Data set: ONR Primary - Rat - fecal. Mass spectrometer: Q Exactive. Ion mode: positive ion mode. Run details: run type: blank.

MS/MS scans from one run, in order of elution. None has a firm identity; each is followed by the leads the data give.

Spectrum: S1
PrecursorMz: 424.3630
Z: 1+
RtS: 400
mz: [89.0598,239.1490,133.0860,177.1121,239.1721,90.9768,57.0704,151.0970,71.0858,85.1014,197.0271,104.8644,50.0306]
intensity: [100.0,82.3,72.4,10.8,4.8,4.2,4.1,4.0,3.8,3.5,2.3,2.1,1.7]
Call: [M+NH4]+ of C22H46O6; probably Laureth-5, CCCCCCCCCCCCOCCOCCOCCOCCOCCO or a near isomer. Likely class: Organooxygen compounds. (p = 0.77).
Annotated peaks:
239.1490 C10H23O6+
57.0704 C4H9+
Structure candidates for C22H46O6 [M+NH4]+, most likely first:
Laureth-5, CCCCCCCCCCCCOCCOCCOCCOCCOCCO (0.49)
CCCCCCCCCCC(C)OCCOCCOCCOCCOCCO (0.17)
CCCCCCCCCC(CC)OCCOCCOCCOCCOCCO (0.09)
CCCCCCCC(CCCC)OCCOCCOCCOCCOCCO (0.04)
none of these (0.21)

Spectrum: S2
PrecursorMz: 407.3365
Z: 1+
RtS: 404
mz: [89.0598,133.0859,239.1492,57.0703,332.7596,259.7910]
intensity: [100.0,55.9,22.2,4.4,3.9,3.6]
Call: [M+H]+ of C22H46O6; probably Laureth-5, CCCCCCCCCCCCOCCOCCOCCOCCOCCO or a near isomer. Likely class: Organooxygen compounds. (p = 0.74).
Annotated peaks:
239.1492 C10H23O6+
57.0703 C4H9+
Structure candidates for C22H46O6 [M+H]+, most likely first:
Laureth-5, CCCCCCCCCCCCOCCOCCOCCOCCOCCO (0.74)
none of these (0.26)

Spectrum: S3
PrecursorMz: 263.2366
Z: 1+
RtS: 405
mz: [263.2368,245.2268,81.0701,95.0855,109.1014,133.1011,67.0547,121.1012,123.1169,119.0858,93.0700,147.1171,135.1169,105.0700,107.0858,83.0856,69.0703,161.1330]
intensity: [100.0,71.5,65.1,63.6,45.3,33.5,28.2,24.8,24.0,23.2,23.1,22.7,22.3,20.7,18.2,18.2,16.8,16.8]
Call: Composition C18H31O+; not identified further. Likely class: Fatty Acyls. (p = 1.00).
Annotated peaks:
263.2368 C18H31O+ (precursor)
245.2268 C18H29+
161.1330 C12H17+
147.1171 C11H15+
135.1169 C10H15+
133.1011 C10H13+
123.1169 C9H15+
121.1012 C9H13+
119.0858 C9H11+
109.1014 C8H13+
107.0858 C8H11+
105.0700 C8H9+
95.0855 C7H11+
93.0700 C7H9+
83.0856 C6H11+
81.0701 C6H9+
69.0703 C5H9+
67.0547 C5H7+

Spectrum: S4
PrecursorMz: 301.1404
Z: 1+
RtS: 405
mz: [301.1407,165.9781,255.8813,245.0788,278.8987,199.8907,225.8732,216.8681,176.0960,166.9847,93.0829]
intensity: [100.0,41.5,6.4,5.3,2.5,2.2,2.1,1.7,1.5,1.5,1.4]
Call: Ion formula probably C16H22NaO4+.

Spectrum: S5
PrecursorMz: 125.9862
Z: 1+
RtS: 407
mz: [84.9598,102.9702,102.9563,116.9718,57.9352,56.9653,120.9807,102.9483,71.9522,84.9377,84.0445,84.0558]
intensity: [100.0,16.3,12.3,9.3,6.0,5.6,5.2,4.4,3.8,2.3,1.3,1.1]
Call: Reads as inorganic or metal-containing ion. (p = 0.80)

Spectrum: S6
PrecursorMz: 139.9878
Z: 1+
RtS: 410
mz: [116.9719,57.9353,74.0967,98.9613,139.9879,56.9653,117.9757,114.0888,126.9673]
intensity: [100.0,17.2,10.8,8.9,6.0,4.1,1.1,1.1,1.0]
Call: Reads as inorganic or metal-containing ion. A better scan would help confirm this. (p = 0.78)

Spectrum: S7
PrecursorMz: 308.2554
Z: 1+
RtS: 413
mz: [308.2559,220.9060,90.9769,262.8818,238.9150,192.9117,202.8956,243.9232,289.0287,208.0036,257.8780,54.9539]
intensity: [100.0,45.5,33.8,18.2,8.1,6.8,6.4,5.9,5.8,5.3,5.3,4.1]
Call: Composition C17H35NNaO2+; not identified further. This ion alone may not settle the call.

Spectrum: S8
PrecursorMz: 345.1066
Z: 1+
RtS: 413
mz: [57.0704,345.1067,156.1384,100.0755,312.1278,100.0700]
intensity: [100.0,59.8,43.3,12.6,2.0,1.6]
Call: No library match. No formula scored well.

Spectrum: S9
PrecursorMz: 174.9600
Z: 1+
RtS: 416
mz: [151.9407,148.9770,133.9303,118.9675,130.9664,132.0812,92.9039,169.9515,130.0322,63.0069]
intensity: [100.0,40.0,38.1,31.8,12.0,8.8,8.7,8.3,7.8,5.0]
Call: Reads as inorganic or metal-containing ion. (p = 0.80)

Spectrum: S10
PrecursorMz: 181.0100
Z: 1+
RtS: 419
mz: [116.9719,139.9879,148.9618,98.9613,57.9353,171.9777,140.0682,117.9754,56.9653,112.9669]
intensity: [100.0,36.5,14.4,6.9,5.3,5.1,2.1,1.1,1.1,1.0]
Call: Reads as inorganic or metal-containing ion. (p = 0.80)

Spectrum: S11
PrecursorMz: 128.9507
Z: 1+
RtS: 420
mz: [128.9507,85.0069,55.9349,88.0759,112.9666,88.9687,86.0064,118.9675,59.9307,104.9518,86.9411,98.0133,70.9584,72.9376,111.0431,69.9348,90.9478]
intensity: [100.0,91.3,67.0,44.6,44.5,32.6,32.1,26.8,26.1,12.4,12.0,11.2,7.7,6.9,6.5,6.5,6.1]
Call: Reads as inorganic or metal-containing ion. A better scan would help confirm this. (p = 0.78)

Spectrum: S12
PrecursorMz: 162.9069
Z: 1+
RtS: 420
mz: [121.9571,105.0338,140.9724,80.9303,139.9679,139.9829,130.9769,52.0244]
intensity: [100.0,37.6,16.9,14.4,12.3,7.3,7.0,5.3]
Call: Reads as inorganic or metal-containing ion. (p = 0.80)

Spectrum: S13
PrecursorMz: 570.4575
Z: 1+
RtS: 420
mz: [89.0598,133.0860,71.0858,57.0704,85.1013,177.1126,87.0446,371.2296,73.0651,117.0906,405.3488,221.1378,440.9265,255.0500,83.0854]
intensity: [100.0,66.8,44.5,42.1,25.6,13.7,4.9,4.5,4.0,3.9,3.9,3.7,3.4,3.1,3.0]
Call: Tentatively CCCCCCCCCCCCCOCCOCCOCCOCCOCCOCCOCCOCCO or a related isomer (C29H60O9, [M+NH4]+). Likely class: Organooxygen compounds. (p = 0.55).
Annotated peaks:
177.1126 C8H17O4+
133.0860 C6H13O3+
89.0598 C4H9O2+
87.0446 C4H7O2+
85.1013 C6H13+
71.0858 C5H11+
57.0704 C4H9+
Structure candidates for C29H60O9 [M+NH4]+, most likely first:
CCCCCCCCCCCCCOCCOCCOCCOCCOCCOCCOCCOCCO (0.55)
CC(C)CCCCCCCCCCOCCOCCOCCOCCOCCOCCOCCOCCO (0.05)
CCCCCCCCCCCC(C)OCCOCCOCCOCCOCCOCCOCCOCCO (0.04)
none of these (0.36)

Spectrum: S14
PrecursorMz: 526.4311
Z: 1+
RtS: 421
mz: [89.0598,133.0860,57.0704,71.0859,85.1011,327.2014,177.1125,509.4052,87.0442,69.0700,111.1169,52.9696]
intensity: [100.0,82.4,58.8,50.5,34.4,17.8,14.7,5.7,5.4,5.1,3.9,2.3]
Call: [M+NH4]+ of C27H56O8; probably CCCCCCCCCCCCCOCCOCCOCCOCCOCCOCCOCCO or a near isomer. Likely class: Organooxygen compounds. (p = 0.70).
Annotated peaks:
509.4052 C27H57O8+
327.2014 C14H31O8+
87.0442 C4H7O2+
85.1011 C6H13+
71.0859 C5H11+
69.0700 C5H9+
57.0704 C4H9+
Structure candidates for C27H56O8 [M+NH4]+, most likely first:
CCCCCCCCCCCCCOCCOCCOCCOCCOCCOCCOCCO (0.70)
CC(C)CCCCCCCCCCOCCOCCOCCOCCOCCOCCOCCO (0.04)
none of these (0.26)

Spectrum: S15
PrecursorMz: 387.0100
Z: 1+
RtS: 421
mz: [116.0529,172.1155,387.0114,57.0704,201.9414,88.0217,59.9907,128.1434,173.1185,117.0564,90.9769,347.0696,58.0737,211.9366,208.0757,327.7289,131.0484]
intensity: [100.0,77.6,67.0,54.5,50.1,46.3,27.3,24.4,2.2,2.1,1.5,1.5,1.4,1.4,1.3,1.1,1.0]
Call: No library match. No formula scored well.

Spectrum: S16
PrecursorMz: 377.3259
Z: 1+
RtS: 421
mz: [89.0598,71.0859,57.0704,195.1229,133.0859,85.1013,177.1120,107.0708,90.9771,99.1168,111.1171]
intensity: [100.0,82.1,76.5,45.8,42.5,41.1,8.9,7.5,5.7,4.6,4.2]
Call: Tentatively 2-[2-[2-(2-tridecoxyethoxy)ethoxy]ethoxy]ethanol, CCCCCCCCCCCCCOCCOCCOCCOCCO or a related isomer (C21H44O5, [M+H]+). Likely class: Organooxygen compounds. (p = 0.52).
Annotated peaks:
195.1229 C8H19O5+
111.1171 C8H15+
107.0708 C4H11O3+
99.1168 C7H15+
85.1013 C6H13+
71.0859 C5H11+
57.0704 C4H9+
Structure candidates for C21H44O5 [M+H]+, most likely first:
2-[2-[2-(2-tridecoxyethoxy)ethoxy]ethoxy]ethanol, CCCCCCCCCCCCCOCCOCCOCCOCCO (0.35)
none of these (0.65)

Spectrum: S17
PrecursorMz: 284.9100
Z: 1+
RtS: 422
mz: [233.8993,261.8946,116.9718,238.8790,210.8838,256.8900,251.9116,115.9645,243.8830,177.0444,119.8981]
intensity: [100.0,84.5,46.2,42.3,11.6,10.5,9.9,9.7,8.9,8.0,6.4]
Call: Reads as inorganic or metal-containing ion. (p = 0.80)

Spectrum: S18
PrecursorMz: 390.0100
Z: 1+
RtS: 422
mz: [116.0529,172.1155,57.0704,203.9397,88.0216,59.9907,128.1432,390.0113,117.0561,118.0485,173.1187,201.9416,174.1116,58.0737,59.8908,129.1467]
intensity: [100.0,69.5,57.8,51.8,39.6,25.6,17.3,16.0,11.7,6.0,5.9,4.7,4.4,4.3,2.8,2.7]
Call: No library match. No formula scored well.

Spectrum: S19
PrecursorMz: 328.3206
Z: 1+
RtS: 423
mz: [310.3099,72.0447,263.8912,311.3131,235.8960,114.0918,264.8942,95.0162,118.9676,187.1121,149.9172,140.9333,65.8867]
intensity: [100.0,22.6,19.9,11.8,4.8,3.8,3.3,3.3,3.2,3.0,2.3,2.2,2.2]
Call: Tentatively 12-hydroxy-N,N-dimethyloctadecanamide, CCCCCCC(O)CCCCCCCCCCC(=O)N(C)C or a related isomer (C20H41NO2, [M+H]+). (p = 0.51).
Annotated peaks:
310.3099 C20H40NO+
72.0447 C3H6NO+
Structure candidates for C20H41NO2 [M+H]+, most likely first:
12-hydroxy-N,N-dimethyloctadecanamide, CCCCCCC(O)CCCCCCCCCCC(=O)N(C)C (0.42)
none of these (0.58)

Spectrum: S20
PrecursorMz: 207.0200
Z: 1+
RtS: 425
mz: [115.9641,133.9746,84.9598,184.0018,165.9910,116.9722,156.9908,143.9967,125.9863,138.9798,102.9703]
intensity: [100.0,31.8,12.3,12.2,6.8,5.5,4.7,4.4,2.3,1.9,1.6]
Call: Reads as inorganic or metal-containing ion. (p = 0.80)

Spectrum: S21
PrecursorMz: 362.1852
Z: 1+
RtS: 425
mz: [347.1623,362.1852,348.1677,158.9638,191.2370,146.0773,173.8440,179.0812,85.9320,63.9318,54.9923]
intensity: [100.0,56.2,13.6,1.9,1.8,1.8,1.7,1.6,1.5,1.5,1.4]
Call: Ion formula probably C22H24N3O2+. A better scan would help confirm this. (p = 0.80).
Annotated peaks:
362.1852 C22H24N3O2+ (precursor)
347.1623 C21H21N3O2+•
Structure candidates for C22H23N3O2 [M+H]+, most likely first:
COc1ccc(-c2cc(-c3ccccc3)nc(N3CCCC3)n2)cc1OC (0.10)
none of these (0.90)

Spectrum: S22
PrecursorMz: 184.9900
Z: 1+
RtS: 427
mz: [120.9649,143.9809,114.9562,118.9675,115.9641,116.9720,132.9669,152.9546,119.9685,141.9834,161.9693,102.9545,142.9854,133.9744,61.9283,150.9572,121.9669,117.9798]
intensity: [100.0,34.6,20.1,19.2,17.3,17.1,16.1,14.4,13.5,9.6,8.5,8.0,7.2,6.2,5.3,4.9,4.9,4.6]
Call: Reads as inorganic or metal-containing ion. (p = 0.80)

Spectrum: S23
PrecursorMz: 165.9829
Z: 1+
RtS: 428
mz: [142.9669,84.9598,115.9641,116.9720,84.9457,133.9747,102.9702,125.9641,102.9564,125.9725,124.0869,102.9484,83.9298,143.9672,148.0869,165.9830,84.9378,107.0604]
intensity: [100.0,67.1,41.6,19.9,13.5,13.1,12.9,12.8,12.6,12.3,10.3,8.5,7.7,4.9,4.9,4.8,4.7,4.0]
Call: Reads as inorganic or metal-containing ion. (p = 0.80)

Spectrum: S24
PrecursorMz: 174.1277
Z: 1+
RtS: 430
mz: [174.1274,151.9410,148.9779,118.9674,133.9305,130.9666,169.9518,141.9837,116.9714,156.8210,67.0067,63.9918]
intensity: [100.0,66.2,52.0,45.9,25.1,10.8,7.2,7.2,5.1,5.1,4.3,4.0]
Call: Reads as inorganic or metal-containing ion. (p = 0.80)

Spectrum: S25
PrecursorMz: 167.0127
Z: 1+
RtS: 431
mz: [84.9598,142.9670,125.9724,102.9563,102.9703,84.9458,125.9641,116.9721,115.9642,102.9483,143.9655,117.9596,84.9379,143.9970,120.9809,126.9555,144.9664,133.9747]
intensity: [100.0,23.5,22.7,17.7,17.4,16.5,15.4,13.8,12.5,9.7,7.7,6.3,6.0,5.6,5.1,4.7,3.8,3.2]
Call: Reads as inorganic or metal-containing ion. (p = 0.80)
